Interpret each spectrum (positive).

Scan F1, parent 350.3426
59.061 11
69.071 27 C5H9+
73.959 6
80.949 9
86.097 28 C5H12N+
112.076 24 C6H10NO+
192.208 6
244.892 7
301.730 7
350.342 100 precursor
Assignment: C23H44NO+; most likely C23H43NO as [M+H]+. No structure assigned. Observed at 15.9 min.

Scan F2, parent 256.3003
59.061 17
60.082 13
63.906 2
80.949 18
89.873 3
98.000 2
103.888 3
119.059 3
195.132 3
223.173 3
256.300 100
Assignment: The ion is C17H38N+. Observed at 16.3 min.

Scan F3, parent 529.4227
57.071 11 C4H9+
59.061 100 C2H7N2+
71.086 15 C5H11+
85.102 8 C6H13+
101.060 4
111.045 4
129.055 4
147.067 3
Assignment: Best ion formula, uncertain: C29H57N2O6+. This ion alone may not settle the call. Observed at 15.7 min.

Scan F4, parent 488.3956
57.071 61 C4H9+
67.055 6 C5H7+
102.128 4
109.102 6 C8H13+
127.112 51 C8H15O+
161.894 3
327.254 100 C19H35O4+
328.258 12
472.492 3
Assignment: Best ion formula, uncertain: C27H54NO6+. Observed at 16.1 min.

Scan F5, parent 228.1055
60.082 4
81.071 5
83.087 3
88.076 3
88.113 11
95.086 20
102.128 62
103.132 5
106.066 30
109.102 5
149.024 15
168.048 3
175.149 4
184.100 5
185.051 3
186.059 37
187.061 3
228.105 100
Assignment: Mass differences fit C3H6 to 186.059. Ranked ion formulas (unconfirmed): C11H18NO2S+ (67% of fragment height). If right, neutral C11H17NO2S, [M+H]+. Assuming C11H18NO2S+: assigned ions: 186.059 C8H12NO2S+, 168.048 C8H10NOS+, 109.102 C8H13+, 106.066 C7H8N+, 95.086 C7H11+, 88.113 C5H14N+, 88.076 C4H10NO+, 83.087 C6H11+, 81.071 C6H9+, 60.082 C3H10N+. Observed at 15.4 min.

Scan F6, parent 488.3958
57.071 51 C4H9+
59.061 3
67.055 4
102.128 3
109.102 10 C8H13+
127.112 32 C8H15O+
327.254 100 C19H35O4+
328.258 9
Assignment: Best ion formula, uncertain: C27H54NO6+. Observed at 15.6 min.

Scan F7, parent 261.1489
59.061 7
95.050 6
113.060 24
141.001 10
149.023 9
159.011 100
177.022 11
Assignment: Fragments with one fitting formula: 113.060 C6H9O2+, 95.050 C6H7O+. Observed at 15.3 min.

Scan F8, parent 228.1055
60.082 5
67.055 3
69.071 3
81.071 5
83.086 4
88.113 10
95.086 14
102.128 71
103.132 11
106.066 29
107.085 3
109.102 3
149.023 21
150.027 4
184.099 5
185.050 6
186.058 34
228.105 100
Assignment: Mass differences fit C3H6 to 186.058. Ranked ion formulas (unconfirmed): C11H18NO2S+ (60% of fragment height). If right, neutral C11H17NO2S, [M+H]+. Assuming C11H18NO2S+: fragment formulas: 186.058 C8H12NO2S+, 109.102 C8H13+, 106.066 C7H8N+, 95.086 C7H11+, 88.113 C5H14N+, 83.086 C6H11+, 81.071 C6H9+, 69.071 C5H9+, 60.082 C3H10N+. Observed at 15.9 min.

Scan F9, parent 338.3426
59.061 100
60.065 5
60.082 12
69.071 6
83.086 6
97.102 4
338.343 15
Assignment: Fragments with one fitting formula: 83.086 C6H11+, 69.071 C5H9+. Observed at 15.8 min.

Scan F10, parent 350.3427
59.061 10
69.071 11 C5H9+
86.097 34 C5H12N+
92.084 7
112.076 32 C6H10NO+
133.105 8
171.121 10
243.159 7
350.342 100 precursor
Assignment: C23H44NO+; most likely C23H43NO as [M+H]+. No structure assigned. Observed at 15.4 min.

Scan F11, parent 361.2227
129.019 100 C5H5O4+
139.003 11
155.083 3
157.014 5 C6H5O5+
163.075 4 C10H11O2+
185.081 48 C9H13O4+
259.154 4
301.141 28
302.144 4
Assignment: [M+H]+ of C18H32O7, probably Tributyl citrate, CCCCOC(=O)CC(O)(CC(=O)OCCCC)C(=O)OCCCC. Observed at 15.5 min.
Structure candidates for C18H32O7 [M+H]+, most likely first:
0.86 Tributyl citrate, CCCCOC(=O)CC(O)(CC(=O)OCCCC)C(=O)OCCCC
0.04 tris(2-methylpropyl) 2-hydroxypropane-1,2,3-tricarboxylate, CC(C)COC(=O)CC(O)(CC(=O)OCC(C)C)C(=O)OCC(C)C
0.10 none of these

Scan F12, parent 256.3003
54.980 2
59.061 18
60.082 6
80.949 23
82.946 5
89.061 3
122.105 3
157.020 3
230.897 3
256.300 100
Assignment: The ion is C17H38N+. Observed at 15.7 min.

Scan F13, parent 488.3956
57.071 49 C4H9+
59.061 3
67.055 3
109.102 10 C8H13+
127.112 41 C8H15O+
327.253 100 C19H35O4+
328.257 4
Assignment: Best ion formula, uncertain: C27H54NO6+. Observed at 15.1 min.

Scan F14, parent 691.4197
92.091 13
96.110 5
301.142 53 C16H22NaO4+
302.146 6
413.267 100 C24H38NaO4+
414.268 8
525.168 7
595.038 6
601.207 6
647.106 6
666.024 6
668.442 6
672.719 6
684.742 7
Assignment: Best ion formula, uncertain: C40H60NaO8+. A better scan would help confirm this. Observed at 15.2 min.

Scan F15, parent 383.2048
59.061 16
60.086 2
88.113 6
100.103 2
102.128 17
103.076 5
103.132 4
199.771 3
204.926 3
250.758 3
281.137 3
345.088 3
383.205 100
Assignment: Best ion formula, uncertain: C18H32NaO7+. A better scan would help confirm this. Observed at 15.3 min.

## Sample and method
Species: Homo sapiens
Run details: extract: chloroform/methanol (2:1); method: positive mode (ESI+); material: plasma
Title: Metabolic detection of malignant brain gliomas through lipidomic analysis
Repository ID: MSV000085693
